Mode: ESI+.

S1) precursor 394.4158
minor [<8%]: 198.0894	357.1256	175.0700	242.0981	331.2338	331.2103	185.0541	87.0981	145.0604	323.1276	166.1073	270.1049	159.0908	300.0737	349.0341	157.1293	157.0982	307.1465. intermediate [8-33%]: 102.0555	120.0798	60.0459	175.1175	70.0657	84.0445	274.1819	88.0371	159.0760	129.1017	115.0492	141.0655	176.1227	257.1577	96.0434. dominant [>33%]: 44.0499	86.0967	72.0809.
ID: Low-mass fragments fit 102.0555 C4H8NO2+, 86.0967 C5H12N+, 72.0809 C4H10N+, 70.0657 C4H8N+, 44.0499 C2H6N+. Possible markers: 86.0967 (leucine or isoleucine immonium), 70.0657 (proline immonium). No formula scored well. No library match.

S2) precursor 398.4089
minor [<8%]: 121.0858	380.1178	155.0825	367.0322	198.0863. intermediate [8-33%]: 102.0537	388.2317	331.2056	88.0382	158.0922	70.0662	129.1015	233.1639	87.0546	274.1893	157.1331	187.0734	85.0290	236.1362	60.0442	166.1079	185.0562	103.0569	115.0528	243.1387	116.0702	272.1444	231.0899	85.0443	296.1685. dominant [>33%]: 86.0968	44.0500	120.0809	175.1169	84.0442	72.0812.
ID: Low-mass fragments fit 120.0809 C8H10N+, 86.0968 C5H12N+, 84.0442 C4H6NO+, 72.0812 C4H10N+, 44.0500 C2H6N+. Possible markers: 120.0809 (phenylalanine immonium), 86.0968 (leucine or isoleucine immonium), 84.0442 (glutamate or glutamine fragment). No formula scored well. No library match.

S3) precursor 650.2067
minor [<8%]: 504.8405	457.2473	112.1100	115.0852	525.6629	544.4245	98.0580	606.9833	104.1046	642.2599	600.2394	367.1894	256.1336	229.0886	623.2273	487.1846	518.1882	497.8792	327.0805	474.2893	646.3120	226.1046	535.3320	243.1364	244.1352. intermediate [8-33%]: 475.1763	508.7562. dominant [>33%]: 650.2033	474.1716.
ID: Neutral losses: C6H8O6 to 474.1716. Low-mass fragments fit 115.0852 C5H11N2O+. No formula scored well. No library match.

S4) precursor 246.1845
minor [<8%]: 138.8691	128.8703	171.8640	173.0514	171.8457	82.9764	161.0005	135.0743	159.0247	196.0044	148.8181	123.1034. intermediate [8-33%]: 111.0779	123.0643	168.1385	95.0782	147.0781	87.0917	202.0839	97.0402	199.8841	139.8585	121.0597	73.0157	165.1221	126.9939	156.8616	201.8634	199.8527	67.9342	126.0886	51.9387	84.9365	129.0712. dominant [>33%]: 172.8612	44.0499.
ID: Neutral losses: C6H6 to 168.1385. Best ion formula, uncertain: C16H24NO+. Some main peaks are unassigned, so the spectrum may be mixed.

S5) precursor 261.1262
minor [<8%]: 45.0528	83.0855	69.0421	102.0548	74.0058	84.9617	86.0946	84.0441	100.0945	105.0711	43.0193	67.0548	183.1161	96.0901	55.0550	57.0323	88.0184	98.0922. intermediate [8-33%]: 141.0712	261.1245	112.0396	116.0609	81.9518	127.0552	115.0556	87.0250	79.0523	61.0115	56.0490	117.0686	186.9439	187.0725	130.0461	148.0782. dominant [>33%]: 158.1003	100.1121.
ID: Low-mass fragments fit 127.0552 C10H7+, 112.0396 C5H6NO2+, 100.1121 C6H14N+, 83.0855 C6H11+, 56.0490 C3H6N+. No formula scored well. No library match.

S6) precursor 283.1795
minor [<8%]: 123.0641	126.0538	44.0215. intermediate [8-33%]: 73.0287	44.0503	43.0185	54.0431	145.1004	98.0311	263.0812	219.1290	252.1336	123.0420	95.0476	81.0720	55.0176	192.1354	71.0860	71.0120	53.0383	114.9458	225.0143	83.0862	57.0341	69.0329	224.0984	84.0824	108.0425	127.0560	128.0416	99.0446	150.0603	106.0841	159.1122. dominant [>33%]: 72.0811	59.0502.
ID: Low-mass fragments fit 73.0287 C3H5O2+, 72.0811 C4H10N+, 59.0502 C3H7O+, 44.0503 C2H6N+, 43.0185 C2H3O+. No formula scored well. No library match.

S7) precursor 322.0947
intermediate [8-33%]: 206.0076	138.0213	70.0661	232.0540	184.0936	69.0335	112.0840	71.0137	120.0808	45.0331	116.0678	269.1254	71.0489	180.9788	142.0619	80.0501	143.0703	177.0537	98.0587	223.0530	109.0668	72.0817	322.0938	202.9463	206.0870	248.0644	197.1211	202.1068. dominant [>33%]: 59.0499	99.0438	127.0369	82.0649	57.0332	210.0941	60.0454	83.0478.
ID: Tentatively topiramate, CC1(C)OC2COC3(COS(N)(=O)=O)OC(C)(C)OC3C2O1 or a related isomer (C12H21NO8S, [M+H-H2O]+). Another ion of the same compound would help confirm this.

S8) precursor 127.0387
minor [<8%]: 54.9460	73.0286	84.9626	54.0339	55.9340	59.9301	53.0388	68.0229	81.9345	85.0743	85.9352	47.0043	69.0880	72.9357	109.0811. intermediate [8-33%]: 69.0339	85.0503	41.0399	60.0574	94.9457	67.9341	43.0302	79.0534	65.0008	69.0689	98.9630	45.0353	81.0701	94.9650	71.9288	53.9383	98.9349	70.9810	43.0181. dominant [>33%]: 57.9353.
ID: Best ion formula, uncertain: C6H7O3+. Some main peaks are unassigned, so the spectrum may be mixed.

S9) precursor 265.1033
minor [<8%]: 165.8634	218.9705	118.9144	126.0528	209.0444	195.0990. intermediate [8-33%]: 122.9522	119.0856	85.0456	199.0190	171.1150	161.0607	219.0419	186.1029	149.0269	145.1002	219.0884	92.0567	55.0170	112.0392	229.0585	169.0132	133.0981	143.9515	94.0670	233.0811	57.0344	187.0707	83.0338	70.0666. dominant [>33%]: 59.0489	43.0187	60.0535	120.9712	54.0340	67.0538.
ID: Low-mass fragments fit 119.0856 C9H11+, 67.0538 C5H7+, 59.0489 C3H7O+, 54.0340 C3H4N+, 43.0187 C2H3O+. No formula scored well. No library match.

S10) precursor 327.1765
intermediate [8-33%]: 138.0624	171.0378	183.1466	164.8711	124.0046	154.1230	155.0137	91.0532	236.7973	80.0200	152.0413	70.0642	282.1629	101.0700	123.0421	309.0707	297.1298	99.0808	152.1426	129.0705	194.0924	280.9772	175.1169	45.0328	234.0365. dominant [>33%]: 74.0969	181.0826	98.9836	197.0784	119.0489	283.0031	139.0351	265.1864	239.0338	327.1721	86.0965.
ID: Low-mass fragments fit 154.1230 C9H16NO+, 101.0700 C4H9N2O+, 86.0965 C5H12N+, 74.0969 C4H12N+, 70.0642 C4H8N+. Possible markers: 86.0965 (leucine or isoleucine immonium), 70.0642 (proline immonium). No formula scored well. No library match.

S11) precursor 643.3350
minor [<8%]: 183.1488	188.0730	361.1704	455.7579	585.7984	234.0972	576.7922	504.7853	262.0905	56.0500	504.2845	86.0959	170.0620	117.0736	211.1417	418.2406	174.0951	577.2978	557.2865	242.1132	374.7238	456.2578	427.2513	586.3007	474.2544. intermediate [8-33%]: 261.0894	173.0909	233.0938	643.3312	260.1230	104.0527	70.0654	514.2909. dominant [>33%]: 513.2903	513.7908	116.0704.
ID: Low-mass fragments fit 116.0704 C5H10NO2+, 70.0654 C4H8N+. No formula scored well. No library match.

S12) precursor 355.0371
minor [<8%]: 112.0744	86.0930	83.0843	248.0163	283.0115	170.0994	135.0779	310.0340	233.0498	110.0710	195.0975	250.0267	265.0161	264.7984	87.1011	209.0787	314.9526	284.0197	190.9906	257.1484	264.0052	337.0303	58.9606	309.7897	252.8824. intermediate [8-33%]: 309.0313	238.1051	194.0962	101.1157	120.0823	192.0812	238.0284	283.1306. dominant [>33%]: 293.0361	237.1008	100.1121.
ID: Neutral losses: CH2O2 to 309.0313. Low-mass fragments fit 100.1121 C6H14N+, 83.0843 C6H11+. No formula scored well. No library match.

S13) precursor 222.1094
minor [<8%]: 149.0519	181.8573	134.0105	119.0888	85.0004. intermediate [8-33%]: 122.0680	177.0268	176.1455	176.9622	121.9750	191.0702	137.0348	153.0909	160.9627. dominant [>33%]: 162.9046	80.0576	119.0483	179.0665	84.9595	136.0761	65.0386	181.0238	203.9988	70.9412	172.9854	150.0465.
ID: The ion is C10H17NNaO3+. Another ion of the same compound would help confirm this. Some main peaks are unassigned, so the spectrum may be mixed.

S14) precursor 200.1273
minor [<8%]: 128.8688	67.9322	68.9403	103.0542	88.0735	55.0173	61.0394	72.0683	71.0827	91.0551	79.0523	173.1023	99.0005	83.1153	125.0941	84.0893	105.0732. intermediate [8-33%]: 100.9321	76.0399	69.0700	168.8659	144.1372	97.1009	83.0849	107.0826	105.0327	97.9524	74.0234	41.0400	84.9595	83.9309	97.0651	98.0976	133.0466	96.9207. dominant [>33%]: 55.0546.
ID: Ion C10H18NO3+, likely [M+H]+ of C10H17NO3; structure open.

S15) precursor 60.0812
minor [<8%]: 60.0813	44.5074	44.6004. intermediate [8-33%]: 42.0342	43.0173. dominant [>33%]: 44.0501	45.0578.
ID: The ion is C3H10N+. May be an in-source fragment.

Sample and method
Organism: Homo sapiens
Instrument: 6545 Q-TOF LC/MS
Project: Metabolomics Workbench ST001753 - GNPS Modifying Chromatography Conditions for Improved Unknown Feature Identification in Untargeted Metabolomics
Keywords: GNPS
